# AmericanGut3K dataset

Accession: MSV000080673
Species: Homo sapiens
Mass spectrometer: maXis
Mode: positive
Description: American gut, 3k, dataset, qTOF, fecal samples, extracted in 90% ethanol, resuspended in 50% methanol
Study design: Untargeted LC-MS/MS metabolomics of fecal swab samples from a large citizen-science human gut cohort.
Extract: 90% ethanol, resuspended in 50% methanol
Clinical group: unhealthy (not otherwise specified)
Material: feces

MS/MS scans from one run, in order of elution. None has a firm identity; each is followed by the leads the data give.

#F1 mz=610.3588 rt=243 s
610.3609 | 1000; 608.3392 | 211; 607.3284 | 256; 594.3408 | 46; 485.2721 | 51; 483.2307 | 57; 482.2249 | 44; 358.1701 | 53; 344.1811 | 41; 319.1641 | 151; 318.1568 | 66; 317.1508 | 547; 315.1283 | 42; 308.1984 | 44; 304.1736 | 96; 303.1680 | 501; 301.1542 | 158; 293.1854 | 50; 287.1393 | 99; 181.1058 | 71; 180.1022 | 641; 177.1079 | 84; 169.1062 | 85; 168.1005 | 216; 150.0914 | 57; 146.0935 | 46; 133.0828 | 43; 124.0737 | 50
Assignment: Ion C33H48N5O6+, likely [M+NH4]+ of C33H44N4O6; structure open.

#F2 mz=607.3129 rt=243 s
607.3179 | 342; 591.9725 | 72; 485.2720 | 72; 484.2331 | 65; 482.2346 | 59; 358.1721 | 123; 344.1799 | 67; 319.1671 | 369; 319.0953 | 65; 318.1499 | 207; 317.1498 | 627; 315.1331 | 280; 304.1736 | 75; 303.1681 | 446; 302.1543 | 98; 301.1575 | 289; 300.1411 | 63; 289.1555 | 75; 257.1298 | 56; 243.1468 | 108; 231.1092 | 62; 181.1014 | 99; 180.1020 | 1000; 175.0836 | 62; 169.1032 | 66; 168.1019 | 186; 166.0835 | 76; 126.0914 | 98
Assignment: Ion C33H43N4O7+, likely [M+H]+ of C33H42N4O7; structure open. This scan alone may not settle the call. Estimated probability 0.80.
Annotated peaks: 358.1721: C16H26N2O7+•; 344.1799: C15H26N3O6+; 319.1671: C22H23O2+; 319.0953: C20H15O4+; 315.1331: C17H19N2O4+; 303.1681: C17H23N2O3+; 301.1575: C22H21O+; 181.1014: C14H13+; 180.1020: C10H14NO2+; 168.1019: C9H14NO2+; 126.0914: C7H12NO+

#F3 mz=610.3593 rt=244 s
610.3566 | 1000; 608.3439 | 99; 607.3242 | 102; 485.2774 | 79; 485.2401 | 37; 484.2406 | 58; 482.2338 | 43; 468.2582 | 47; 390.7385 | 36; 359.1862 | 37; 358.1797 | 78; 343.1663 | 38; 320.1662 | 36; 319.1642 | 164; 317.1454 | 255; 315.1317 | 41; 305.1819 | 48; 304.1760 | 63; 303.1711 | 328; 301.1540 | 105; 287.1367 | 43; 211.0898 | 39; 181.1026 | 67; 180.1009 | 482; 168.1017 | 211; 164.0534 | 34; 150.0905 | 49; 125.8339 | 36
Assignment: Ion C33H48N5O6+, likely [M+NH4]+ of C33H44N4O6; structure open. Estimated probability 0.86.
Annotated peaks: 610.3566: C33H48N5O6+ (precursor); 485.2774: C31H37N2O3+; 485.2401: C30H33N2O4+; 484.2406: C26H34N3O6+; 468.2582: C25H34N5O4+; 358.1797: C24H24NO2+; 319.1642: C17H23N2O4+; 315.1317: C17H19N2O4+; 303.1711: C20H21N3+•; 301.1540: C17H21N2O3+; 180.1009: C10H14NO2+; 168.1017: C9H14NO2+; 150.0905: C9H12NO+
Possible structures for C33H44N4O6 [M+NH4]+ (probability): 40% Urobilinogen, CCC1=C(C)C(Cc2[nH]c(Cc3[nH]c(CC4NC(=O)C(C)=C4CC)c(C)c3CCC(=O)O)c(CCC(=O)O)c2C)NC1=O; 3% CCC1=C(C)C(Cc2[nH]c(Cc3[nH]c(CC4NC(=O)C(CC)=C4C)c(C)c3CCC(=O)O)c(CCC(=O)O)c2C)NC1=O; 57% something else

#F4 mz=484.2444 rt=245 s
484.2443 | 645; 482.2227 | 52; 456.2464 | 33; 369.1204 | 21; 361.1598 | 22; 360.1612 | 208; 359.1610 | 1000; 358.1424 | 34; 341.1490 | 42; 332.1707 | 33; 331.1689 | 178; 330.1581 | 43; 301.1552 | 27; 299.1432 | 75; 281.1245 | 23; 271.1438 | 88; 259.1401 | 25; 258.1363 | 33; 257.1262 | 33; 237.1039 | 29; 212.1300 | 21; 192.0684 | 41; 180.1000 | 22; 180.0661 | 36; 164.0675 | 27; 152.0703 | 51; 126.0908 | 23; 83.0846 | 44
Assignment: Ion formula probably C26H34N3O6+.

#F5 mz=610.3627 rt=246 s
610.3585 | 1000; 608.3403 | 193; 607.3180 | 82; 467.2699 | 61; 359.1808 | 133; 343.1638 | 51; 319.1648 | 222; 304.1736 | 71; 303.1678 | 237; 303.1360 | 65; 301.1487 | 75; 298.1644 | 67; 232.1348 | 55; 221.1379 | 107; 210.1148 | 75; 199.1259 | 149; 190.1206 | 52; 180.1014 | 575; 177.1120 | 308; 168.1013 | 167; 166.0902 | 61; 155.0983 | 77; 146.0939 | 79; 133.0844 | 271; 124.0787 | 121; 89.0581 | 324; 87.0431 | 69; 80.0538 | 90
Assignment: Low-mass fragments fit 168.1013 C9H14NO2+.

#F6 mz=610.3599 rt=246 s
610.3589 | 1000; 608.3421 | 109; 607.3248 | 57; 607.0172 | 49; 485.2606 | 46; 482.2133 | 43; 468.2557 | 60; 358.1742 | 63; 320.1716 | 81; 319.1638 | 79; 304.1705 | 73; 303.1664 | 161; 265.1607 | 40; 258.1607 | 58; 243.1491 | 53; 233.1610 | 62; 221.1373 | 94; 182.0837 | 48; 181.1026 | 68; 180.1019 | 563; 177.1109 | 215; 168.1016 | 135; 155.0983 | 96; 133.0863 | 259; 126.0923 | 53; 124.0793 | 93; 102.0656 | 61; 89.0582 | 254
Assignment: Ion C33H48N5O6+, likely [M+NH4]+ of C33H44N4O6; structure open. Estimated probability 0.88.
Annotated peaks: 610.3589: C33H48N5O6+ (precursor); 358.1742: C19H24N3O4+; 320.1716: C17H24N2O4+•; 319.1638: C17H23N2O4+; 258.1607: C17H22O2+•; 243.1491: C15H19N2O+; 180.1019: C10H14NO2+; 168.1016: C9H14NO2+; 102.0656: C3H8N3O+
Possible structures for C33H44N4O6 [M+NH4]+ (probability): 46% Urobilinogen, CCC1=C(C)C(Cc2[nH]c(Cc3[nH]c(CC4NC(=O)C(C)=C4CC)c(C)c3CCC(=O)O)c(CCC(=O)O)c2C)NC1=O; 54% something else

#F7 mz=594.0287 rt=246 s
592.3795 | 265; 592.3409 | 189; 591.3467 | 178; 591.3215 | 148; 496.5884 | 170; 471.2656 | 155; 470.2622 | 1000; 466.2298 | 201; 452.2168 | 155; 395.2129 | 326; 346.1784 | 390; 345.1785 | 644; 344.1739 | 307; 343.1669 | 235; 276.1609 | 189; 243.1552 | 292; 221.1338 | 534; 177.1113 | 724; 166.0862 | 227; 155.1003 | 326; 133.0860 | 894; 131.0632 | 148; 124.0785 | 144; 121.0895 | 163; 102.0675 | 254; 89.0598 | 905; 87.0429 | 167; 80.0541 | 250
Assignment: Low-mass fragments fit 89.0598 C4H9O2+.

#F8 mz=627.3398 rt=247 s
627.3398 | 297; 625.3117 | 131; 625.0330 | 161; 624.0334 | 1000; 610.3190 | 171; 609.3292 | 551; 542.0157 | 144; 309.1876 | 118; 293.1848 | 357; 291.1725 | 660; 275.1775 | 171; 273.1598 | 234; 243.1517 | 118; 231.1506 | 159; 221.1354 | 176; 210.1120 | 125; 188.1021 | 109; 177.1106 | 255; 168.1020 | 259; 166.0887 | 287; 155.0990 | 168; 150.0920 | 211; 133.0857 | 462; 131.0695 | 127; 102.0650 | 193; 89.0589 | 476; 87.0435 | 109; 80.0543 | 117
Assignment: Ion C33H47N4O8+, likely [M+H]+ of C33H46N4O8; structure open. This scan alone may not settle the call. Estimated probability 0.78.
Annotated peaks: 627.3398: C33H47N4O8+ (precursor); 293.1848: C16H25N2O3+; 291.1725: C21H23O+; 275.1775: C21H23+; 210.1120: C11H16NO3+; 188.1021: C7H14N3O3+; 168.1020: C9H14NO2+; 131.0695: C6H11O3+; 102.0650: C3H8N3O+; 87.0435: C4H7O2+
